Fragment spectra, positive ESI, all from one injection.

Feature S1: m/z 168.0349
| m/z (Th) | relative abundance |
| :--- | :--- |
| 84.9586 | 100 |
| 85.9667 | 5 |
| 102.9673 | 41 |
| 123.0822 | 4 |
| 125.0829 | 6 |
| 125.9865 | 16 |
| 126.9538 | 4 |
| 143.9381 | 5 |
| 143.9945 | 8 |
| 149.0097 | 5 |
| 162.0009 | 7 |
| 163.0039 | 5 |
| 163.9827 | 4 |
Likely inorganic or metal-containing ion. Estimated probability 0.80. Elutes at 73 s.

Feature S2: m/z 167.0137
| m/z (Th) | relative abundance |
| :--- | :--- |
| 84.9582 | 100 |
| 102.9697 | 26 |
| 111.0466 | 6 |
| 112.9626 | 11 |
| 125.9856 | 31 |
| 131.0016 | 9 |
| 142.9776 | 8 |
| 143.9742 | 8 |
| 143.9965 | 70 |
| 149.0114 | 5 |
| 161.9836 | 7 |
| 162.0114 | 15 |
Likely inorganic or metal-containing ion. Estimated probability 0.80. Elutes at 246 s.

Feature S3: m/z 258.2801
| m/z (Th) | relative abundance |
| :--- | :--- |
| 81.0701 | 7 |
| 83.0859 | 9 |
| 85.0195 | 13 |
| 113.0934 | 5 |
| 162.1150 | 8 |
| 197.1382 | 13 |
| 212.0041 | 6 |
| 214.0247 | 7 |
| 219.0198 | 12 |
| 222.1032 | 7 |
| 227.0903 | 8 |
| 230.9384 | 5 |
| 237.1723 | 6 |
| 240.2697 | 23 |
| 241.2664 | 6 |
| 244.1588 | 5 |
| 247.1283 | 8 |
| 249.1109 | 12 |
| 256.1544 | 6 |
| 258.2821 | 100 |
Neutral losses: H2O to 240.2697. No confident formula. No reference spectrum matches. Elutes at 314 s.

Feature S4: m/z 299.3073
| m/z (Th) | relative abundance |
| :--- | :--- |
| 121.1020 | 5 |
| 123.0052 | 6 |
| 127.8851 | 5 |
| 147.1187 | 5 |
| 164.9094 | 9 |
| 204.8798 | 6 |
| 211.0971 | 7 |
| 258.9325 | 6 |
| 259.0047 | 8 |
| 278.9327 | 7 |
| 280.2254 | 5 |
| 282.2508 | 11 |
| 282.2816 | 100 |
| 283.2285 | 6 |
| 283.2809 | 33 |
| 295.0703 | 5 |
Neutral losses: NH3 to 282.2816. No confident formula. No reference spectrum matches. Elutes at 339 s.

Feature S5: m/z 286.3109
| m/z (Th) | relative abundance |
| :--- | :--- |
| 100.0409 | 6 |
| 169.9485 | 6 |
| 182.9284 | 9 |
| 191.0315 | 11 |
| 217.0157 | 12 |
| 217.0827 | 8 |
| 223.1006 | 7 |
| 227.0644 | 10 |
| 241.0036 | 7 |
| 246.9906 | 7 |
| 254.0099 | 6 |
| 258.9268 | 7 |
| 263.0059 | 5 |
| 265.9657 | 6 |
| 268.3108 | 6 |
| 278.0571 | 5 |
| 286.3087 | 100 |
Tentative composition C18H40NO+. A better scan would help confirm this. Elutes at 348 s.

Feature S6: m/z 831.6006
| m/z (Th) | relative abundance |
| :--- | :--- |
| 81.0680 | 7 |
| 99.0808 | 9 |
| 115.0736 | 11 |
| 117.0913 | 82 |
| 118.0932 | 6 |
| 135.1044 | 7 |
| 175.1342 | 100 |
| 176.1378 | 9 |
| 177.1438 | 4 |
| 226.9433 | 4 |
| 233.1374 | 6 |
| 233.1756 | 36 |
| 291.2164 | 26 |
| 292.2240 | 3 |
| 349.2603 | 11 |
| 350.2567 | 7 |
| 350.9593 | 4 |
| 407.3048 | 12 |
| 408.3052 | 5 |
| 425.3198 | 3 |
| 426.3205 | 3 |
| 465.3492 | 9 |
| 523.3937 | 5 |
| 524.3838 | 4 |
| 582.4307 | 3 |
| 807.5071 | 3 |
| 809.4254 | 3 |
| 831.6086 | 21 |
Likely CC(O)COC(C)COC(C)COC(C)COC(C)COC(C)COC(C)COC(C)COC(C)COC(C)COC(C)COC(C)COC(C)COC(C)CO (C42H86O15, [M+H]+). Class: Organooxygen compounds. Estimated probability 0.74. Elutes at 359 s.
Structure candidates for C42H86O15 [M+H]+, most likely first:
  74% CC(O)COC(C)COC(C)COC(C)COC(C)COC(C)COC(C)COC(C)COC(C)COC(C)COC(C)COC(C)COC(C)COC(C)CO
  26% something else
Annotated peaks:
  99.0808 C6H11O+
  117.0913 C6H13O2+
  175.1342 C9H19O3+
  233.1374 C11H21O5+
  233.1756 C12H25O4+
  291.2164 C15H31O5+
  349.2603 C18H37O6+
  831.6086 C42H87O15+ precursor

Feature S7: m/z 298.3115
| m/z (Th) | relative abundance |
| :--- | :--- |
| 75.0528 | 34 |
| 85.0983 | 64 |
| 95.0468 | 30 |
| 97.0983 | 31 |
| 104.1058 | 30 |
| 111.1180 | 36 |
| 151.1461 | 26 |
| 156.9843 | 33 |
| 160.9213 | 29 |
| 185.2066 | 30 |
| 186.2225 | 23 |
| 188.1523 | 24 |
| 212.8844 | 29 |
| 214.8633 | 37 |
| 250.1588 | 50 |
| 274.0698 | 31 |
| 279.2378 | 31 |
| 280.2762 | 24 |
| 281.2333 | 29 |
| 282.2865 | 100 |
Tentative composition C19H40NO+. A better scan would help confirm this. Elutes at 361 s.

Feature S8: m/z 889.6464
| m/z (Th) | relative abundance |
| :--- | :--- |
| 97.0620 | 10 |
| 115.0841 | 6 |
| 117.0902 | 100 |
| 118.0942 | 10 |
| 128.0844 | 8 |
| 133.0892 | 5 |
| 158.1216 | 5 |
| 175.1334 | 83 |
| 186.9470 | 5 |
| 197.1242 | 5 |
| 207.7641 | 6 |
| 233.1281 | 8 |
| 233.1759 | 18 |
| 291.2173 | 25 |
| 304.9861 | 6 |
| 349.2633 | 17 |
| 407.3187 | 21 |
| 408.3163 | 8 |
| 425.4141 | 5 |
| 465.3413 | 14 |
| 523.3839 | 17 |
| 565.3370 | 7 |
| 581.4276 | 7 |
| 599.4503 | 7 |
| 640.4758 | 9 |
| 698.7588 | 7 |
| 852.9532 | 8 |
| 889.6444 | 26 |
Likely CC(O)COC(C)COC(C)COC(C)COC(C)COC(C)COC(C)COC(C)COC(C)COC(C)COC(C)COC(C)COC(C)COC(C)COC(C)CO (C45H92O16, [M+H]+). Class: Organooxygen compounds. Estimated probability 0.71. Elutes at 369 s.
Structure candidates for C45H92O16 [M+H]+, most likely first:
  71% CC(O)COC(C)COC(C)COC(C)COC(C)COC(C)COC(C)COC(C)COC(C)COC(C)COC(C)COC(C)COC(C)COC(C)COC(C)CO
  29% something else
Annotated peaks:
  117.0902 C6H13O2+
  175.1334 C9H19O3+
  233.1759 C12H25O4+
  291.2173 C15H31O5+
  407.3187 C25H43O4+
  425.4141 C31H53+
  465.3413 C24H49O8+
  523.3839 C27H55O9+
  581.4276 C30H61O10+
  889.6444 C45H93O16+ precursor

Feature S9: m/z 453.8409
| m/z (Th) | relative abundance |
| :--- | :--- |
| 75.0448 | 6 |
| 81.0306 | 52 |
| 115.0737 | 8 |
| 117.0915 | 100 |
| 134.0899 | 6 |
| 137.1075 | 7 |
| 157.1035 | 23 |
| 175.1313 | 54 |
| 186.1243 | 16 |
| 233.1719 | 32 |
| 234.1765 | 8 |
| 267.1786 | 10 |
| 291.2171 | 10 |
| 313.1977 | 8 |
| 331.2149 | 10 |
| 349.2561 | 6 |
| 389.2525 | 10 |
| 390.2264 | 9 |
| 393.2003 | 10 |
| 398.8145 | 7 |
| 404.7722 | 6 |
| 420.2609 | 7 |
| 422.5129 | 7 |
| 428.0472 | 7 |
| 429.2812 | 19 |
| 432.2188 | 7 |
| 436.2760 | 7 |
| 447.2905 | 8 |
Small ions: 137.1075 C8H13N2+, 75.0448 C3H7O2+. No confident formula. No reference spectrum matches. Elutes at 372 s.

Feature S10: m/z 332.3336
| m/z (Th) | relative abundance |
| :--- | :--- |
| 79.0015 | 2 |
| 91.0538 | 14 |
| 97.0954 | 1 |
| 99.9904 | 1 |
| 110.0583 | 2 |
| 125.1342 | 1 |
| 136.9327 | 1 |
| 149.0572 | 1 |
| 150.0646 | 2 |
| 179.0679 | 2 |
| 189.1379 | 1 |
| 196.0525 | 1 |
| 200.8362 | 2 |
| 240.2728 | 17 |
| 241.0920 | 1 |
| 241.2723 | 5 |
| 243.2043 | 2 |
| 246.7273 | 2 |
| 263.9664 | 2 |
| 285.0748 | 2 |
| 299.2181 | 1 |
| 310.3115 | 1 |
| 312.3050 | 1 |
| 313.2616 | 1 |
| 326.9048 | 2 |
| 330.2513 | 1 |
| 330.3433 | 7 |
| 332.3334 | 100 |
Tentative composition C23H42N+. Elutes at 374 s.

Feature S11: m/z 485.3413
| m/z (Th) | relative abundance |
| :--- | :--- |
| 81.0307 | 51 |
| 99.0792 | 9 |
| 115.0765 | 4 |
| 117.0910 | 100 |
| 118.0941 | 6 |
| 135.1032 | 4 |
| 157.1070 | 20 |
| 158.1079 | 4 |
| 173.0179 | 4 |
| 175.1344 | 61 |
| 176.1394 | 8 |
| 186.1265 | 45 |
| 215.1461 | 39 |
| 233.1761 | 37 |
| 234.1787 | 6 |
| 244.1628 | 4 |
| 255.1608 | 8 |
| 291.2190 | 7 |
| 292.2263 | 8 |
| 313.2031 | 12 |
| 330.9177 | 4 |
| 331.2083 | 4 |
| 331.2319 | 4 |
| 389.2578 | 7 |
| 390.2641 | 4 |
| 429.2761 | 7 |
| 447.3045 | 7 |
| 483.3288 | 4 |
Candidate ion formulas, none certain: C26H49N2O4S+ 0.24. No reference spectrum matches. Elutes at 384 s.

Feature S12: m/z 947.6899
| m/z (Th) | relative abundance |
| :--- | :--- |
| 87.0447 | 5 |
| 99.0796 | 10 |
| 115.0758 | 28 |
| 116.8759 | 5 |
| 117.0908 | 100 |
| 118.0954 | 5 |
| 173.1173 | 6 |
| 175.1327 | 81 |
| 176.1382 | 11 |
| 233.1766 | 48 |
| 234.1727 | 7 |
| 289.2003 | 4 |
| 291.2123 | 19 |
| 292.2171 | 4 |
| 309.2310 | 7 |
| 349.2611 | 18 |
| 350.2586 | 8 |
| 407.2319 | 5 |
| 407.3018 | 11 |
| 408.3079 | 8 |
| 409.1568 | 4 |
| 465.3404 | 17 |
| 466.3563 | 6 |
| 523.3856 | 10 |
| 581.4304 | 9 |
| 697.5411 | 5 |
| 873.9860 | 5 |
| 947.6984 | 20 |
Likely CC(O)COC(C)COC(C)COC(C)COC(C)COC(C)COC(C)COC(C)COC(C)COC(C)COC(C)COC(C)COC(C)COC(C)COC(C)COC(C)CO (C48H98O17, [M+H]+). Class: Organooxygen compounds. Estimated probability 0.71. Elutes at 384 s.
Structure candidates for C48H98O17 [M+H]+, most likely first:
  71% CC(O)COC(C)COC(C)COC(C)COC(C)COC(C)COC(C)COC(C)COC(C)COC(C)COC(C)COC(C)COC(C)COC(C)COC(C)COC(C)CO
  29% something else
Annotated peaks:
  87.0447 C4H7O2+
  99.0796 C6H11O+
  115.0758 C6H11O2+
  117.0908 C6H13O2+
  173.1173 C9H17O3+
  175.1327 C9H19O3+
  233.1766 C12H25O4+
  289.2003 C15H29O5+
  291.2123 C22H27+
  349.2611 C18H37O6+
  407.3018 C21H43O7+
  465.3404 C24H49O8+
  523.3856 C27H55O9+
  581.4304 C30H61O10+
  697.5411 C37H77O11+
  947.6984 C48H99O17+ precursor

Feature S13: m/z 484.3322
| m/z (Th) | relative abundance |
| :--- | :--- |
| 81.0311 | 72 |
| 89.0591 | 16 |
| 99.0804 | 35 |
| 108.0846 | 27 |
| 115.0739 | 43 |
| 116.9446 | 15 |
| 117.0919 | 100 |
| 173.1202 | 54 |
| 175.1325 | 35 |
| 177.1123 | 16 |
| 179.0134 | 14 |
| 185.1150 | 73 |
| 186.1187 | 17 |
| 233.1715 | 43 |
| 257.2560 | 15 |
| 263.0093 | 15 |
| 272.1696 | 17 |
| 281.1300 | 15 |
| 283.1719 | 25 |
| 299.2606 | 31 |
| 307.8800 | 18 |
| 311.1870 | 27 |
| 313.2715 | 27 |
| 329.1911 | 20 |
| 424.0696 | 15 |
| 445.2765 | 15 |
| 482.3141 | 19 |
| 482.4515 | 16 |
Small ions: 117.0919 C6H13O2+, 89.0591 C4H9O2+. No confident formula. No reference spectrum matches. Elutes at 394 s.

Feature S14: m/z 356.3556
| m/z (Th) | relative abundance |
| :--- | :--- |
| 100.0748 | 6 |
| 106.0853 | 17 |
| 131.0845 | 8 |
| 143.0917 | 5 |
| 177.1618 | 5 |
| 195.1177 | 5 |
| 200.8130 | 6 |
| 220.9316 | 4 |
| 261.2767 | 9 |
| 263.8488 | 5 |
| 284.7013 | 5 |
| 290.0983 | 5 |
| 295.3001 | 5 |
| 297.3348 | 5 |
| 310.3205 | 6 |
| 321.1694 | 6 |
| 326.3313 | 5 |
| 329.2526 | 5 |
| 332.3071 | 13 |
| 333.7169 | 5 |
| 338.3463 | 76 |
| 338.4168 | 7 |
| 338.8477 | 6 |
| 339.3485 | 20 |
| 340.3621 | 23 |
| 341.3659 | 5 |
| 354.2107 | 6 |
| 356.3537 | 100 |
Neutral losses: H2O to 338.3463. Small ions: 143.0917 C5H11N4O+, 106.0853 C4H12NO2+. No confident formula. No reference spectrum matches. Elutes at 394 s.

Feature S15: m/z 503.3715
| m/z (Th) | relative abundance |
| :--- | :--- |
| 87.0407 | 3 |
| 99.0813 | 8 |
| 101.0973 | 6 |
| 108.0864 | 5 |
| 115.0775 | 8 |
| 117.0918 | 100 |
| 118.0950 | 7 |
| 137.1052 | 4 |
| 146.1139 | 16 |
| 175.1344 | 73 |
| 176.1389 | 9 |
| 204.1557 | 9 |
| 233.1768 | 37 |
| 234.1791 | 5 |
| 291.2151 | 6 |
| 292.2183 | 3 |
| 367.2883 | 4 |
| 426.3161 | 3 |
Small ions: 117.0918 C6H13O2+, 101.0973 C6H13O+, 99.0813 C6H11O+. No confident formula. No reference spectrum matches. Elutes at 397 s.

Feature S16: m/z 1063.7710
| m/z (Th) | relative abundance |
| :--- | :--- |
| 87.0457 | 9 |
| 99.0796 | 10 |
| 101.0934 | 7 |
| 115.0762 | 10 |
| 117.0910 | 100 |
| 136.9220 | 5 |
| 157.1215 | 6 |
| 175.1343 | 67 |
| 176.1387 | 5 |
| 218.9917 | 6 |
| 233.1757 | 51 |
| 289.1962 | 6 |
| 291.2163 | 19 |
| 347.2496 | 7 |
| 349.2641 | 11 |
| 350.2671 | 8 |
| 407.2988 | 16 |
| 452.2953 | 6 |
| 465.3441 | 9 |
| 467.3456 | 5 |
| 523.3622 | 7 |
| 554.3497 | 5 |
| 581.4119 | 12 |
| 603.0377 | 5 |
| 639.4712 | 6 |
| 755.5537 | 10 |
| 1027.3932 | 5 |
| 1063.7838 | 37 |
Likely formula C54H110O19 ([M+H]+, ion C54H111O19+). Estimated probability 0.88. Elutes at 413 s.
Structure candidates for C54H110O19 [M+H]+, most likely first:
  23% CC(O)COC(C)COC(C)COC(C)COC(C)COC(C)COC(C)COC(C)COC(C)COC(C)COC(C)COC(C)COC(C)COC(C)COC(C)COC(C)COC(C)COC(C)CO
  77% something else
Annotated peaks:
  99.0796 C6H11O+
  115.0762 C6H11O2+
  117.0910 C6H13O2+
  157.1215 C9H17O2+
  175.1343 C9H19O3+
  233.1757 C12H25O4+
  289.1962 C22H25+
  291.2163 C15H31O5+
  407.2988 C21H43O7+
  465.3441 C24H49O8+
  639.4712 C33H67O11+
  755.5537 C39H79O13+
  1063.7838 C54H111O19+ precursor

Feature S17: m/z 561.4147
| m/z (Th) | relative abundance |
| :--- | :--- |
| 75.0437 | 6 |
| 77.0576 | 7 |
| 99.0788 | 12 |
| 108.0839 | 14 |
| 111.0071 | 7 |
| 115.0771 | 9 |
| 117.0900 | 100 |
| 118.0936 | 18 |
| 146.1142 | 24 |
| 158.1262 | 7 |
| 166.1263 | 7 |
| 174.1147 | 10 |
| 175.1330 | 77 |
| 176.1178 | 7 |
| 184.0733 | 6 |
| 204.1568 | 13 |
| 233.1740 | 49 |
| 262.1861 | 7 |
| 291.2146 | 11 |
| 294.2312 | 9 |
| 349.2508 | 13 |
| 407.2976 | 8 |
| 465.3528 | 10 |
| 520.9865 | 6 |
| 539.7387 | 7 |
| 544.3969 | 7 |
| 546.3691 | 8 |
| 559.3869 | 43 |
Tentative composition C34H57O6+. Estimated probability 0.57. Elutes at 421 s.
Annotated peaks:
  75.0437 C3H7O2+
  111.0071 C5H3O3+
  117.0900 C6H13O2+
  175.1330 C9H19O3+
  233.1740 C12H25O4+
  291.2146 C15H31O5+

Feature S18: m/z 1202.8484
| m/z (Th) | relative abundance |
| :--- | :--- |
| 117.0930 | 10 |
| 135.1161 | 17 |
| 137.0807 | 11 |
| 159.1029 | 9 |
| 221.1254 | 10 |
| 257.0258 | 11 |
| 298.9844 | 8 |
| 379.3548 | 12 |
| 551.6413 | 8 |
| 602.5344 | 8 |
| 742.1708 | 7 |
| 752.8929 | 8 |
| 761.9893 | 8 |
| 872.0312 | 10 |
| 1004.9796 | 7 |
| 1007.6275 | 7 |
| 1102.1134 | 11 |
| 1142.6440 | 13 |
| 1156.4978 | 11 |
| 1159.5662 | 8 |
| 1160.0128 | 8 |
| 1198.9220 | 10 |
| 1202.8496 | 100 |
Tentative composition C62H112N11O12+. Elutes at 432 s.

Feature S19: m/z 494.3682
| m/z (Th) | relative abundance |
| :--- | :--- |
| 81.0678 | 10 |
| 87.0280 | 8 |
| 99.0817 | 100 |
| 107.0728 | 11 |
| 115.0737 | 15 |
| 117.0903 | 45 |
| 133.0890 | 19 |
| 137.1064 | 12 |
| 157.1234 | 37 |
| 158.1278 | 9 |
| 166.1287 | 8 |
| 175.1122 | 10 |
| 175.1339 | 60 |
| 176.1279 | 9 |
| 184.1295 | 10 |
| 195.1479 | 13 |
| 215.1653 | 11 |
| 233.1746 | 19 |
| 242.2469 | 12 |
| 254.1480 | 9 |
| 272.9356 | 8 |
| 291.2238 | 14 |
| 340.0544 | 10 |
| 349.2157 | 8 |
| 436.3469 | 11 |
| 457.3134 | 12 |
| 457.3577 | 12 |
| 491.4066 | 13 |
Small ions: 157.1234 C9H17O2+, 99.0817 C6H11O+. No confident formula. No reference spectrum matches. Elutes at 448 s.

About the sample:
Instrument: impact
Run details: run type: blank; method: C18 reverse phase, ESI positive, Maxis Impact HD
Data set: Malawi Legume Study
Tags: Stool, metabolomics
